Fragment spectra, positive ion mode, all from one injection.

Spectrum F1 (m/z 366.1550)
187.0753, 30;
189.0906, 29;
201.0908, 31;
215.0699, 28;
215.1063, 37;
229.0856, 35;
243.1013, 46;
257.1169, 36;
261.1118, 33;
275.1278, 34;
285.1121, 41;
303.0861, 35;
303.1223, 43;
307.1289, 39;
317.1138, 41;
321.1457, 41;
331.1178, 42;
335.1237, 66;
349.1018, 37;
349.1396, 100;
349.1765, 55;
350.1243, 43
Composition C18H24NO7+; not identified further. A better scan would help confirm this. (p = 0.97). tR 3.5 min.
Assigned peaks: m/z 187.0753 C12H11O2+; m/z 189.0906 C12H13O2+; m/z 201.0908 C13H13O2+; m/z 215.0699 C13H11O3+; m/z 215.1063 C14H15O2+; m/z 229.0856 C14H13O3+; m/z 243.1013 C15H15O3+; m/z 257.1169 C16H17O3+; m/z 261.1118 C15H17O4+; m/z 275.1278 C16H19O4+ (loss of C2H5NO3); m/z 285.1121 C17H17O4+ (loss of CH7NO3); m/z 303.0861 C16H15O6+ (loss of C2H9NO); m/z 303.1223 C17H19O5+ (loss of CH5NO2); m/z 331.1178 C18H19O6+ (loss of H2O + NH3)

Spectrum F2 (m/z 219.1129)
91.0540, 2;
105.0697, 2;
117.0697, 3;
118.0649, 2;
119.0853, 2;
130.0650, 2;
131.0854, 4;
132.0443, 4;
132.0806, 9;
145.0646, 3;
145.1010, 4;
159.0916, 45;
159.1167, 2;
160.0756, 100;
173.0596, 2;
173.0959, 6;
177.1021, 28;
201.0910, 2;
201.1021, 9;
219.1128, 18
Tentatively N-Acetylserotonin, CC(=O)NCCc1c[nH]c2ccc(O)cc12 or a related isomer (C12H14N2O2, [M+H]+). Class: Indoles and derivatives. (p = 0.53). tR 3.7 min.
Structure candidates for C12H14N2O2 [M+H]+, most likely first: N-Acetylserotonin, CC(=O)NCCc1c[nH]c2ccc(O)cc12: 5%; N-[2-(2-oxo-1,3-dihydroindol-3-yl)ethyl]acetamide, CC(=O)NCCC1C(=O)Nc2ccccc21: 5%; 1-acetyl-1,2,3,3a,8,8ahexahydropyrrolo[2,3-b]indol-3a-ol, CC(=O)N1CCC2(O)c3ccccc3NC12: 4%; other: 86%
Assigned peaks: m/z 132.0443 C8H6NO+ (loss of C4H9NO); m/z 132.0806 C9H10N+ (loss of C3H5NO2); m/z 145.1010 C11H13+ (loss of CH2N2O2); m/z 159.0916 C10H11N2+ (loss of C2H4O2); m/z 160.0756 C10H10NO+ (loss of C2H5NO); m/z 177.1021 C10H13N2O+ (loss of C2H2O); m/z 201.1021 C12H13N2O+ (loss of H2O); m/z 219.1128 C12H15N2O2+ precursor

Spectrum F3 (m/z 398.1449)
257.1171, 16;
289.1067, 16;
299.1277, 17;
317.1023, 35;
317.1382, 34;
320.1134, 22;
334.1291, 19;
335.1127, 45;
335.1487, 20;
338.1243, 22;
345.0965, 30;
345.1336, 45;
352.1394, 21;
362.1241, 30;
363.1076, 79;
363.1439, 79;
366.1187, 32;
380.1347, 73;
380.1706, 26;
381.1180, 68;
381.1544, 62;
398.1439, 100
Best ion formula, uncertain: C18H24NO9+. (p = 0.89). tR 3.7 min.
Assigned peaks: m/z 257.1171 C16H17O3+; m/z 289.1067 C16H17O5+; m/z 317.1023 C17H17O6+ (loss of CH7NO3); m/z 320.1134 C16H18NO6+ (loss of C2H6O3); m/z 335.1127 C17H19O7+ (loss of CH5NO2); m/z 345.0965 C18H17O7+ (loss of 2 H2O + NH3); m/z 352.1394 C17H22NO7+ (loss of CH2O2); m/z 363.1076 C18H19O8+ (loss of H2O + NH3); m/z 366.1187 C17H20NO8+ (loss of CH4O); m/z 381.1180 C18H21O9+ (loss of NH3); m/z 398.1439 C18H24NO9+ precursor

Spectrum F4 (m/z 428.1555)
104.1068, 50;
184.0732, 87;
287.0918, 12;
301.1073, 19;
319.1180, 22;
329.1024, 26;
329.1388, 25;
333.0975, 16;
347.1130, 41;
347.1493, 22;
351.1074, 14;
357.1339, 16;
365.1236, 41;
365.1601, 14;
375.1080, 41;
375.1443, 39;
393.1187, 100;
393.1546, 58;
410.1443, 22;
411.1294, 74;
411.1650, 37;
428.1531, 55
Mass differences fit NH3 to 411.1294, H2O to 410.1443, H2O + NH3 to 393.1187. By mass alone: 104.1068 C5H14NO+. tR 3.7 min.

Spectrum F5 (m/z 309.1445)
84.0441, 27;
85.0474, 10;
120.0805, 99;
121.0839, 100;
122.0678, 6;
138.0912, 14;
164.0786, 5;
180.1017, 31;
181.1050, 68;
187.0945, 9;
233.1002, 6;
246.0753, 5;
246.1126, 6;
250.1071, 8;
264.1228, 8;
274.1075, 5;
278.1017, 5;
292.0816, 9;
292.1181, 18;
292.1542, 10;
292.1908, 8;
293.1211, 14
Ion C15H21N2O5+, likely [M+H]+ of C15H20N2O5; structure open. Some main peaks are unassigned, so the spectrum may be mixed. tR 3.8 min.

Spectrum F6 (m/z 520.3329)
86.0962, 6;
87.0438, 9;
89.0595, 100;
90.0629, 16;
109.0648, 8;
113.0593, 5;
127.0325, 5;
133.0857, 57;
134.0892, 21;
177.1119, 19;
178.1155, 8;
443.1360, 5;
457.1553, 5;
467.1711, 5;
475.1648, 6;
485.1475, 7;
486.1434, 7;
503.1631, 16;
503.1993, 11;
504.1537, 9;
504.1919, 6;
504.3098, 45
[M+NH4]+ of C22H46O12, probably undecaethylene glycol, OCCOCCOCCOCCOCCOCCOCCOCCOCCOCCOCCO. Class: Organooxygen compounds. (p = 0.83). tR 3.9 min.
Structure candidates for C22H46O12 [M+NH4]+, most likely first: undecaethylene glycol, OCCOCCOCCOCCOCCOCCOCCOCCOCCOCCOCCO: 83%; CCOC(O)COCCOCCOCCOCCOCCOCCOCCOCCOCCO: 5%; other: 12%
Assigned peaks: m/z 87.0438 C4H7O2+; m/z 89.0595 C4H9O2+ from *CCOCCO; m/z 109.0648 C7H9O+; m/z 113.0593 C6H9O2+; m/z 133.0857 C6H13O3+ from *CCOCCOCCO; m/z 177.1119 C8H17O4+ from *CCOCCOCCOCCO

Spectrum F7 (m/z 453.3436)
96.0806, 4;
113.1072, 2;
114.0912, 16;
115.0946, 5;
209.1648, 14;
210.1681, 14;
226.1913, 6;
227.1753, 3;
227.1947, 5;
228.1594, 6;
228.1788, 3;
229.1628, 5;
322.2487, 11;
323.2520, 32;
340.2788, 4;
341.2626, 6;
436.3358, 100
Best ion formula, uncertain: C24H45N4O4+. Some main peaks are unassigned, so the spectrum may be mixed. tR 3.9 min.

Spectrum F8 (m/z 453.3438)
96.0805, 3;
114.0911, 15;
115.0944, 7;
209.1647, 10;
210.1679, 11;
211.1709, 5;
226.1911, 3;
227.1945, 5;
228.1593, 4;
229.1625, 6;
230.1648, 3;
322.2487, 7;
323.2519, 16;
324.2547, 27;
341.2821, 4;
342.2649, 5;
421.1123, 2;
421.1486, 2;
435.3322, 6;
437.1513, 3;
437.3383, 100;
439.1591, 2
Composition C24H45N4O4+; not identified further. A better scan would help confirm this. Some main peaks are unassigned, so the spectrum may be mixed. tR 3.9 min.

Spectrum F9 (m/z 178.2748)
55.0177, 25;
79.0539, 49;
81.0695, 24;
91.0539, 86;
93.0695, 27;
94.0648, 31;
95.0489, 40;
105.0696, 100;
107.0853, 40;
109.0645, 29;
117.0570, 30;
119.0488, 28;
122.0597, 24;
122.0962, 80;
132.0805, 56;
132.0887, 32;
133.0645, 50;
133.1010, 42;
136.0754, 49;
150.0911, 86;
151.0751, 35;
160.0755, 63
Not annotated. tR 4.0 min.

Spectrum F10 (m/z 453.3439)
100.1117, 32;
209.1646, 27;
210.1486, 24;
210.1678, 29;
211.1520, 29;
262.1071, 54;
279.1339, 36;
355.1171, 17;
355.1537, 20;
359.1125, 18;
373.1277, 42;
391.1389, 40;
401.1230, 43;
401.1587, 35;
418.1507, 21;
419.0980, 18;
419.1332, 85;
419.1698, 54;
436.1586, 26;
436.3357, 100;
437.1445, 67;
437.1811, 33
Composition C24H45N4O4+; not identified further. A better scan would help confirm this. Some main peaks are unassigned, so the spectrum may be mixed. tR 4.2 min.

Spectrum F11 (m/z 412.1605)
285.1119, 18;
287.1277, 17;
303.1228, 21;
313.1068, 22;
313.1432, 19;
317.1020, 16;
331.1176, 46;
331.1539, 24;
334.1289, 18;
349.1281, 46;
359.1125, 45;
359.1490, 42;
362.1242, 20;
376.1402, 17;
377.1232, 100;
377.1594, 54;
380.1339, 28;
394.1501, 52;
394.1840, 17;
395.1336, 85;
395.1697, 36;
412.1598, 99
Best ion formula, uncertain: C19H26NO9+. (p = 0.76). tR 4.2 min.
Assigned peaks: m/z 285.1119 C17H17O4+; m/z 287.1277 C17H19O4+; m/z 303.1228 C17H19O5+; m/z 313.1068 C18H17O5+ (loss of CH9NO4); m/z 317.1020 C17H17O6+ (loss of C2H9NO3); m/z 331.1176 C18H19O6+ (loss of CH7NO3); m/z 334.1289 C17H20NO6+ (loss of C2H6O3); m/z 349.1281 C18H21O7+ (loss of CH5NO2); m/z 359.1125 C19H19O7+ (loss of 2 H2O + NH3); m/z 377.1232 C19H21O8+ (loss of H2O + NH3); m/z 380.1339 C18H22NO8+ (loss of CH4O); m/z 394.1501 C19H24NO8+ (loss of H2O); m/z 395.1336 C19H23O9+ (loss of NH3); m/z 412.1598 C19H26NO9+ precursor

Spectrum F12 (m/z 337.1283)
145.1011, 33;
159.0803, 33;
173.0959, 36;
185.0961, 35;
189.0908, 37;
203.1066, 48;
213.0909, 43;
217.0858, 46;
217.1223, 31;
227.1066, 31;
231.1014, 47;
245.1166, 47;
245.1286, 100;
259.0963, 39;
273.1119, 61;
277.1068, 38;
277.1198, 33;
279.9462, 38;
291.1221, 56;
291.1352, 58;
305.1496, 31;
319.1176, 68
Ion C17H21O7+, likely [M+H]+ of C17H20O7; structure open. (p = 0.84). tR 4.2 min.
Assigned peaks: m/z 145.1011 C11H13+; m/z 159.0803 C11H11O+; m/z 173.0959 C12H13O+; m/z 185.0961 C13H13O+; m/z 189.0908 C12H13O2+; m/z 203.1066 C13H15O2+; m/z 213.0909 C14H13O2+; m/z 217.0858 C13H13O3+; m/z 217.1223 C14H17O2+; m/z 227.1066 C15H15O2+; m/z 231.1014 C14H15O3+; m/z 245.1166 C15H17O3+ (loss of C2H4O4); m/z 259.0963 C15H15O4+ (loss of C2H6O3); m/z 273.1119 C16H17O4+ (loss of CH2O2 + H2O); m/z 277.1068 C15H17O5+ (loss of C2H4O2); m/z 291.1221 C16H19O5+ (loss of CH2O2); m/z 319.1176 C17H19O6+ (loss of H2O)

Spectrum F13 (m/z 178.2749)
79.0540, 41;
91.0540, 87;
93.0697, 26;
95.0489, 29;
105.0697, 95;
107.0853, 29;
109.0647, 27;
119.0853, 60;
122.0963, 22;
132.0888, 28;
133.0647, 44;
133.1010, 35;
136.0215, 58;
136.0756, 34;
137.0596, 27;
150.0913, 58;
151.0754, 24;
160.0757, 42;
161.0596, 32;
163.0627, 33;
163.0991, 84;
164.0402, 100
Unknown. tR 4.2 min.

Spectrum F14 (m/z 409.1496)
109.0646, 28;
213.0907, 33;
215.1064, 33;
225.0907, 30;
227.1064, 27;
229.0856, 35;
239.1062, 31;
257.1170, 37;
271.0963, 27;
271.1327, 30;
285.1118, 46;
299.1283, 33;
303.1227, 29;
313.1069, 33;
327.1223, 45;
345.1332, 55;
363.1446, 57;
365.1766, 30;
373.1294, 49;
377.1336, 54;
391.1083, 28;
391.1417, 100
Mass differences fit CH2O2 to 363.1446, CH2O2 + H2O to 345.1332, C6H12O6 to 229.0856. By mass alone: 109.0646 C7H9O+. tR 4.2 min.

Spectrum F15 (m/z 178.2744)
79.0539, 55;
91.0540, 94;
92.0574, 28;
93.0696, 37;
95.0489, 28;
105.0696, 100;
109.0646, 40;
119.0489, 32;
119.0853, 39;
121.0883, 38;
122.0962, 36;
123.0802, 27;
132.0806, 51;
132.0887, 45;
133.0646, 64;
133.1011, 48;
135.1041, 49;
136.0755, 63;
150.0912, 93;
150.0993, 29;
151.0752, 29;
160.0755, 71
Unknown. tR 4.3 min.

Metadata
Mass spectrometer: Orbitrap Fusion Lumos
Material: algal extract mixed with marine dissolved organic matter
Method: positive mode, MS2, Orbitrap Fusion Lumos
Title: DOM LCMS-Interlab Study 2021 Lab5, version 2
Repository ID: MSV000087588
